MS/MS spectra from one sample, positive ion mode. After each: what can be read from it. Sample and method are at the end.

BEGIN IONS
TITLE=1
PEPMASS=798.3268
203.104 9
211.144 7
229.154 17 C11H21N2O3+
244.128 17
245.111 7 C9H14N6NaO+
329.220 6 C20H29N2O2+
437.187 6
438.199 6
459.186 34
556.200 6
574.209 16
575.211 8
711.297 6 C34H43N6O11+
798.327 100 precursor
END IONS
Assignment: Likely formula C35H49N7O13 ([M+Na]+, ion C35H49N7NaO13+). This ion alone may not settle the call. Retention 452 s.

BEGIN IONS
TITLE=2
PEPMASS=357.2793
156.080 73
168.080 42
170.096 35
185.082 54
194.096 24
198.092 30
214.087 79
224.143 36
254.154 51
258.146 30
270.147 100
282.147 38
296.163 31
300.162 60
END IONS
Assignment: Fragments with one fitting formula: 156.080 C11H10N+. Formula: undetermined. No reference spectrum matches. Retention 442 s.

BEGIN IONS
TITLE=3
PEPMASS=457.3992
112.076 8 C6H10NO+
116.070 42 C5H10NO2+
158.080 27 C7H12NO3+
159.083 3
265.255 3
282.277 4 C18H36NO+
312.286 2
334.310 4
354.336 4 C22H44NO2+
380.315 31 C23H42NO3+
381.316 8
398.325 40 C23H44NO4+
399.330 12
457.398 100 precursor
END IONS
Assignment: Ion formula C26H53N2O4+; adduct and structure open. This scan alone may not settle the call. Retention 434 s.

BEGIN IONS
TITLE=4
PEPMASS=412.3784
102.091 15 C5H12NO+
123.115 5 C9H15+
159.094 4
255.231 83 C16H31O2+
256.236 15
272.257 15 C16H34NO2+
312.289 100 C19H38NO2+
313.292 22
412.377 30 precursor
END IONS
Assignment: Likely formula C25H49NO3 ([M+H]+, ion C25H50NO3+). Class: Fatty Acyls. Retention 435 s.
Structure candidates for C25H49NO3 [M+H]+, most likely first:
- CCCCCCCCCCCCCC(=O)OCCN1C(C)(C)CC(O)CC1(C)C (in silico): 0.20
- not listed: 0.80

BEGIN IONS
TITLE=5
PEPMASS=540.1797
136.074 13
183.148 15 C10H19N2O+
197.129 15
200.069 47 C12H10NO2+
229.155 13 C14H22NaO+
244.127 20 C10H18N3O4+
282.095 17 C13H16NO6+
283.121 17 C20H15N2+
285.157 26 C15H22N2NaO2+
393.127 33
411.137 100
412.147 20
412.168 21
540.181 98 precursor
END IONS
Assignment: Best ion formula, uncertain: C21H31N3NaO12+. This ion alone may not settle the call. Retention 435 s.

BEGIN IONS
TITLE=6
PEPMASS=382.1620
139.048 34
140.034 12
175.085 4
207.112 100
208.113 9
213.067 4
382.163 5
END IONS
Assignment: Ion formula C20H25NNaO5+; adduct and structure open. This ion alone may not settle the call. Retention 443 s.

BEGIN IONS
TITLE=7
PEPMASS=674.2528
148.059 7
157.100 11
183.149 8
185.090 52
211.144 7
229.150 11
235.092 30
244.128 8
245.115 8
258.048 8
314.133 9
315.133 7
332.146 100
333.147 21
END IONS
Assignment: Fragments with one fitting formula: 157.100 C12H13+. Formula: undetermined. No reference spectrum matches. Retention 443 s.

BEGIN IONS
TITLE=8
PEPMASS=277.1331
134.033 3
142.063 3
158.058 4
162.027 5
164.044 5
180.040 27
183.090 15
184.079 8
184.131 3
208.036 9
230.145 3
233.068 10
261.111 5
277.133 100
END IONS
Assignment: Best ion formula, uncertain: C18H17N2O+. This scan alone may not settle the call. Retention 451 s.

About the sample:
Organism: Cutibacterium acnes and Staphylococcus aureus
Instrument: maXis
Treatment: coculture
Medium: BHI broth, anaerobic
Time: day 10
Extract: methanol-water (4:1)
Material: culture supernatant
Strain: KPA171202 and JE2
Title: C.acnes and S.aureus BHI coculture
